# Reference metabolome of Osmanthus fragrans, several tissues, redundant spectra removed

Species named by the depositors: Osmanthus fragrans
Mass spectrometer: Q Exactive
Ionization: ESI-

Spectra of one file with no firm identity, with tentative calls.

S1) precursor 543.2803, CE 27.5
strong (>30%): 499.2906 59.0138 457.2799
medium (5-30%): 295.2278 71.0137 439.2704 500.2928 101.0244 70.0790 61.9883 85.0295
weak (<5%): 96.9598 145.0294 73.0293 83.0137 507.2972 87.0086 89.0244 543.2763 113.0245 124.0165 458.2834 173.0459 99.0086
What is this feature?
C27H43O11-; most likely C27H44O11 as [M-H]-. No structure assigned.

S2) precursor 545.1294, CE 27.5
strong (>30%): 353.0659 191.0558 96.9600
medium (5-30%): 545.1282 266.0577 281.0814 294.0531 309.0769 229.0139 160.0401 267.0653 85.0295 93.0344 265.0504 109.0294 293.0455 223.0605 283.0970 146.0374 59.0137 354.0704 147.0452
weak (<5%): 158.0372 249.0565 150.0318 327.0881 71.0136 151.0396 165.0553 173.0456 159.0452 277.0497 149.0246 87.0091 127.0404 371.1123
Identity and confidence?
Ion formula C26H25O13-; adduct and structure open.

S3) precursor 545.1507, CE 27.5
strong (>30%): 191.0558 [C7H11O6-]
medium (5-30%): 353.0863 85.0294 [C4H5O2-]
weak (<5%): 173.0452 [C7H9O5-] 96.9600 93.0345 135.0451 179.0349 87.0087 191.0211 192.0590
Which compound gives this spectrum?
Ion formula probably C23H29O15-. Confidence 0.60.

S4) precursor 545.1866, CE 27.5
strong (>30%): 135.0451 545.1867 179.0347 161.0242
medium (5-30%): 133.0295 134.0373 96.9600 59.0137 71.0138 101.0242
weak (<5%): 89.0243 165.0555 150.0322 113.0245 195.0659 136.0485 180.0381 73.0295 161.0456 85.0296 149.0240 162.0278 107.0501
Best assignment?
Low-mass fragments fit 101.0242 C4H5O3-, 71.0138 C3H3O2-, 59.0137 C2H3O2-. No formula scored well. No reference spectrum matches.

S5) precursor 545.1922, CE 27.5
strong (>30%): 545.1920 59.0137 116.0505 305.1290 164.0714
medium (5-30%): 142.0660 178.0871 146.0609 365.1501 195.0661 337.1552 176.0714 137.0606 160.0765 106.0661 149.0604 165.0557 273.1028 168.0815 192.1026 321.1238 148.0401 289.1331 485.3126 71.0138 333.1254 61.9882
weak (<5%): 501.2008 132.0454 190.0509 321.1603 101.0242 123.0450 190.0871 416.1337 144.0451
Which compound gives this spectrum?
Low-mass fragments fit 116.0505 C8H6N-, 106.0661 C7H8N-, 71.0138 C3H3O2-, 59.0137 C2H3O2-. No formula scored well. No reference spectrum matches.

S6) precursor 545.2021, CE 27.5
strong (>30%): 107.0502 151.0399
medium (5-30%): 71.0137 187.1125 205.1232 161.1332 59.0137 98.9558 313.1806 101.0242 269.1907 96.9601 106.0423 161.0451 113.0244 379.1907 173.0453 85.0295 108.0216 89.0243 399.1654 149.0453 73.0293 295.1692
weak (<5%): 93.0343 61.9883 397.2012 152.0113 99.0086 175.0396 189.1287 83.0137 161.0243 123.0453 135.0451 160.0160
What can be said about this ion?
Low-mass fragments fit 113.0244 C5H5O3-, 107.0502 C7H7O-, 101.0242 C4H5O3-, 89.0243 C3H5O3-, 85.0295 C4H5O2-, 73.0293 C3H5O2-, 71.0137 C3H3O2-, 59.0137 C2H3O2-. No formula scored well. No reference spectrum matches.

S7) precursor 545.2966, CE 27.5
strong (>30%): 501.3062 545.3009 [precursor] 59.0137 [C2H3O2-]
medium (5-30%): 71.0137 [C3H3O2-] 73.0294 [C3H5O2-] 459.2954 101.0244 [C4H5O3-] 487.3431 279.2329 [C18H31O2-] 89.0243 [C3H5O3-] 469.3305 441.2875 [C24H41O7-] 502.3099 113.0241 [C5H5O3-] 85.0294 [C4H5O2-]
weak (<5%): 83.0137 [C4H3O2-] 297.2434 [C18H33O3-] 119.0348 183.1389 337.2372 87.0086
Best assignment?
C27H45O11-; most likely C27H46O11 as [M-H]-. No structure assigned. Confidence 0.99.

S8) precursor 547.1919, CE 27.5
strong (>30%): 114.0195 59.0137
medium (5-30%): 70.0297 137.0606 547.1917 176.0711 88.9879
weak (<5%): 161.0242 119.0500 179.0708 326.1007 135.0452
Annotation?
Low-mass fragments fit 114.0195 C4H4NO3-, 70.0297 C3H4NO-, 59.0137 C2H3O2-. No formula scored well. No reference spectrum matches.

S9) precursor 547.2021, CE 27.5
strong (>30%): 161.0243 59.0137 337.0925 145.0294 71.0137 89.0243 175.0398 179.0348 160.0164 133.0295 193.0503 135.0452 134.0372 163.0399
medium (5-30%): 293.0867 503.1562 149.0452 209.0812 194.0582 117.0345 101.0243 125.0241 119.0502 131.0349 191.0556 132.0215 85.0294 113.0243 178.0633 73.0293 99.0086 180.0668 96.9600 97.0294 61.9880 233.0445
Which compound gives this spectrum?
Low-mass fragments fit 117.0345 C8H5O-, 113.0243 C5H5O3-, 101.0243 C4H5O3-, 99.0086 C4H3O3-, 97.0294 C5H5O2-, 89.0243 C3H5O3-, 85.0294 C4H5O2-, 73.0293 C3H5O2-, 71.0137 C3H3O2-, 59.0137 C2H3O2-. No formula scored well. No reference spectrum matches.

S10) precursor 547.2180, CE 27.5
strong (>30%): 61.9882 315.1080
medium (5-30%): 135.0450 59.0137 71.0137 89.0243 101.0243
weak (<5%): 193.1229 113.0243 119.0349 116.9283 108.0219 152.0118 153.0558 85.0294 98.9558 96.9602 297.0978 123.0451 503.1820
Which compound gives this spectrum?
Low-mass fragments fit 101.0243 C4H5O3-, 89.0243 C3H5O3-, 71.0137 C3H3O2-, 59.0137 C2H3O2-. No formula scored well. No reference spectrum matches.

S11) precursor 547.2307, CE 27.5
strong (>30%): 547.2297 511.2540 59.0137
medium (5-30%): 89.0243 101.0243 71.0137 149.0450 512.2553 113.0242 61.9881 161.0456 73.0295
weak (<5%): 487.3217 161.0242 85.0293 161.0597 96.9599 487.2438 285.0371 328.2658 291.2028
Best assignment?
Losses from the precursor: HCl to 511.2540. Low-mass fragments fit 113.0242 C5H5O3-, 101.0243 C4H5O3-, 89.0243 C3H5O3-, 85.0293 C4H5O2-, 73.0295 C3H5O2-, 71.0137 C3H3O2-, 59.0137 C2H3O2-. No formula scored well. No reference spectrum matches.

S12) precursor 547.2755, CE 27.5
strong (>30%): 487.2544 59.0137 [C2H3O2-] 149.0453 [C5H9O5-] 71.0137 [C3H3O2-] 89.0244 [C3H5O3-] 101.0243 [C4H5O3-] 73.0294 [C3H5O2-] 85.0294 [C4H5O2-]
medium (5-30%): 113.0243 [C5H5O3-] 99.0087 [C4H3O3-] 131.0348 [C5H7O4-] 191.0556 [C7H11O6-] 355.2109 161.0457 [C6H9O5-] 323.1385 251.0779 [C9H15O8-] 511.2542 61.9882 119.0347 [C4H7O4-] 125.0241 [C6H5O3-] 83.0136 [C4H3O2-] 57.0343 [C3H5O-] 142.0658 488.2577
weak (<5%): 55.0187 [C3H3O-] 116.0503 293.0878 [C11H17O9-] 487.3264 221.0667 [C8H13O7-] 95.0139 [C5H3O2-] 143.0349 [C6H7O4-] 179.0557 [C6H11O6-] 159.0292 72.9930 58.0057 311.0978
What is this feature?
Ion formula C26H43O12-; adduct and structure open. Confidence 0.99.

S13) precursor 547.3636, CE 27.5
strong (>30%): 59.0137 [C2H3O2-]
medium (5-30%): 547.3658 [precursor]
What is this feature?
Ion formula probably C32H51O7-. Confidence 0.87.

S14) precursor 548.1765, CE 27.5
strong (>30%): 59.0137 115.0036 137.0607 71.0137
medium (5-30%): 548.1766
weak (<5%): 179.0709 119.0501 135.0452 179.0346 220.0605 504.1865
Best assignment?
Low-mass fragments fit 115.0036 C4H3O4-, 71.0137 C3H3O2-, 59.0137 C2H3O2-. No formula scored well. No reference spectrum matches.

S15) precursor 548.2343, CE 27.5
strong (>30%): 61.9883
medium (5-30%): 59.0138 [C2H3O2-]
weak (<5%): 71.0138 [C3H3O2-] 357.2270 324.1427 489.2710 101.0243 323.1395 73.0294 142.0663 85.0292 161.0454
What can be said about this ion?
Ion formula probably C24H38NO13-. Confidence 0.57.

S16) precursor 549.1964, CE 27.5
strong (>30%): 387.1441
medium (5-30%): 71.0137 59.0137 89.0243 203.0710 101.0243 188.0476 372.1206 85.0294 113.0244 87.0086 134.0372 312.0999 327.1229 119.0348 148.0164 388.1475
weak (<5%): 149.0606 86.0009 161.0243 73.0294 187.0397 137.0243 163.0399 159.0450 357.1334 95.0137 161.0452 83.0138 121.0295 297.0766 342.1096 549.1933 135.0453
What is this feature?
Ion formula probably C27H33O12-.
